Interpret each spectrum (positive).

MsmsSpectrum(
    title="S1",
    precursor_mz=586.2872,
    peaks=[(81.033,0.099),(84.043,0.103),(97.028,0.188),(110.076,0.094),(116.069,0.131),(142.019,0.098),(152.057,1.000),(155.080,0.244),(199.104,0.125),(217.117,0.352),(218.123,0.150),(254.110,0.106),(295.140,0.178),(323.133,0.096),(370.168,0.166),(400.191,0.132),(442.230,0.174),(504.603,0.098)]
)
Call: By mass alone: 97.028 C5H5O2+, 81.033 C5H5O+. Formula: undetermined. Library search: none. Observed at 1.4 min.

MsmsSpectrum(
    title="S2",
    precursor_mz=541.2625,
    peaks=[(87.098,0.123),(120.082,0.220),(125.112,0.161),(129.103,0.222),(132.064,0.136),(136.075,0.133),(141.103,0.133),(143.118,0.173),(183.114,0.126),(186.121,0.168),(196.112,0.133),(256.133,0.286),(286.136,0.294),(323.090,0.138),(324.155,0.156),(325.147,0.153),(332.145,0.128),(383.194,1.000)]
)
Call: Tentative composition C23H37N6O9+. The call may need more than this one scan. (p = 0.64). Observed at 1.7 min.
Assigned peaks: m/z 120.082 C8H10N+ | m/z 129.103 C6H13N2O+ | m/z 136.075 C8H10NO+ | m/z 141.103 C7H13N2O+ | m/z 143.118 C7H15N2O+ | m/z 196.112 C14H14N+ | m/z 256.133 C16H18NO2+ | m/z 286.136 C7H20N5O7+ | m/z 324.155 C15H22N3O5+ | m/z 325.147 C9H21N6O7+ | m/z 332.145 C13H22N3O7+

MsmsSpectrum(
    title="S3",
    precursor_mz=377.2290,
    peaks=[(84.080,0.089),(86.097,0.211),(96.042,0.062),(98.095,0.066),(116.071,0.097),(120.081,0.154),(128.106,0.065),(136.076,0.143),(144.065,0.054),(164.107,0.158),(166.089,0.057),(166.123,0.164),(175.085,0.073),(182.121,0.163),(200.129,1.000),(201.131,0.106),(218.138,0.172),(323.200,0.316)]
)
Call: Likely formula C17H32N2O7 ([M+H]+, ion C17H33N2O7+). (p = 0.78). Observed at 2.4 min.
Assigned peaks: m/z 84.080 C5H10N+ | m/z 86.097 C5H12N+ | m/z 116.071 C5H10NO2+ | m/z 120.081 C8H10N+ | m/z 136.076 C8H10NO+ | m/z 144.065 C6H10NO3+ | m/z 164.107 C10H14NO+ | m/z 166.123 C10H16NO+ | m/z 200.129 C10H18NO3+ | m/z 218.138 C10H20NO4+

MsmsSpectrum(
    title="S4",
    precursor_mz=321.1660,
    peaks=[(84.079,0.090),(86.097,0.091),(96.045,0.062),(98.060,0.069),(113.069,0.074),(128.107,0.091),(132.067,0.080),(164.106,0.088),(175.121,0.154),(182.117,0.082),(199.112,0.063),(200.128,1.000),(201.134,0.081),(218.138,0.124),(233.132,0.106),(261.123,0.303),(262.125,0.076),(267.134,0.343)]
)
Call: Tentative composition C13H25N2O7+. The call may need more than this one scan. (p = 0.67). Observed at 1.0 min.
Assigned peaks: m/z 86.097 C5H12N+ | m/z 96.045 C5H6NO+ | m/z 98.060 C5H8NO+ | m/z 128.107 C7H14NO+ | m/z 164.106 C10H14NO+ | m/z 182.117 C10H16NO2+ | m/z 200.128 C10H18NO3+ | m/z 218.138 C10H20NO4+ | m/z 267.134 C13H19N2O4+ (3 H2O lost)

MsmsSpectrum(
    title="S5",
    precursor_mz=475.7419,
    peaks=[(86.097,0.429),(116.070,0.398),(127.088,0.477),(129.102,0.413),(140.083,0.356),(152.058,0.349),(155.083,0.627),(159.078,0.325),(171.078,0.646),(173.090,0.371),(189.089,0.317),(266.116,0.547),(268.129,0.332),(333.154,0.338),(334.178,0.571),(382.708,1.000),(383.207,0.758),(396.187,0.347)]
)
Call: By mass alone: 129.102 C6H13N2O+, 116.070 C5H10NO2+, 86.097 C5H12N+. Often a marker: 86.097 (leucine or isoleucine immonium); isomers are possible. Formula: undetermined. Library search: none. Observed at 2.2 min.

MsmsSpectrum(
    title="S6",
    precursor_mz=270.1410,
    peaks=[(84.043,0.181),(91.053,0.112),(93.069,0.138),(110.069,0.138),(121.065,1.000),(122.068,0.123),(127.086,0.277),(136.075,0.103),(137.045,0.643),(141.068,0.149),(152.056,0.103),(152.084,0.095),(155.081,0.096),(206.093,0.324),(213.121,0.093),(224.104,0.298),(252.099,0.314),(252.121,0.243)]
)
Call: By mass alone: 127.086 C6H11N2O+. Formula: undetermined. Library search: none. Observed at 1.0 min.

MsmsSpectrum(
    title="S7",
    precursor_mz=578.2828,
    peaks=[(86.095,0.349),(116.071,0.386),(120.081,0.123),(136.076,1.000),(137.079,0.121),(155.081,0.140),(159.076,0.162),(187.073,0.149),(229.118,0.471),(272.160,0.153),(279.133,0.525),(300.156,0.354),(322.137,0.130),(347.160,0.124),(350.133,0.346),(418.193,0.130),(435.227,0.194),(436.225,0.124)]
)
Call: Tentatively CC(C)CC(NC(=O)C(CC(=O)O)NC(=O)C(N)Cc1ccc(O)cc1)C(=O)NC(C)C(=O)N1CCCC1C(=O)O or a related isomer (C27H39N5O9, [M+H]+). (p = 0.52). Observed at 2.4 min.
Assigned peaks: m/z 116.071 C5H10NO2+ | m/z 120.081 C8H10N+ | m/z 136.076 C8H10NO+ | m/z 155.081 C7H11N2O2+ | m/z 159.076 C6H11N2O3+ | m/z 187.073 C10H9N3O+• | m/z 229.118 C10H17N2O4+ | m/z 272.160 C12H22N3O4+ | m/z 279.133 C12H17N5O3+• | m/z 300.156 C13H22N3O5+ | m/z 347.160 C18H23N2O5+ | m/z 350.133 C16H20N3O6+ | m/z 418.193 C16H28N5O8+ | m/z 435.227 C26H31N2O4+

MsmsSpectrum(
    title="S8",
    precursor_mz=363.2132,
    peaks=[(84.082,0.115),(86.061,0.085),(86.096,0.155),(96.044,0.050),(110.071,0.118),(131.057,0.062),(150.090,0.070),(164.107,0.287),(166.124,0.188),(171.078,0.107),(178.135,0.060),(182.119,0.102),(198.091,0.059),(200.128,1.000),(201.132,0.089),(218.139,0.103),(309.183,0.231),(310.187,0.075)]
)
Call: Tentative composition C16H31N2O7+. (p = 0.70). Observed at 2.2 min.
Possible structures for C16H30N2O7 [M+H]+ (probability): CC(C)C(NC(=O)C(NCC1(O)OCCC(O)C1O)C(C)C)C(=O)O (in silico), p=17% | not listed, p=83%
Assigned peaks: m/z 84.082 C5H10N+ | m/z 86.096 C5H12N+ | m/z 96.044 C5H6NO+ | m/z 150.090 C9H12NO+ | m/z 164.107 C10H14NO+ | m/z 198.091 C13H12NO+ | m/z 200.128 C10H18NO3+ | m/z 218.139 C10H20NO4+

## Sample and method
Species: Parabacteroides merdae
Acquired on: maXis
Run details: medium: fecal culture medium with bile salts; method: polar C18 reverse phase, positive ESI, maXis Q-ToF; extract: methanol; strain: Parabacteroides merdae CL03T12C32; time: 72 h anaerobic incubation; material: bacterial culture
Study: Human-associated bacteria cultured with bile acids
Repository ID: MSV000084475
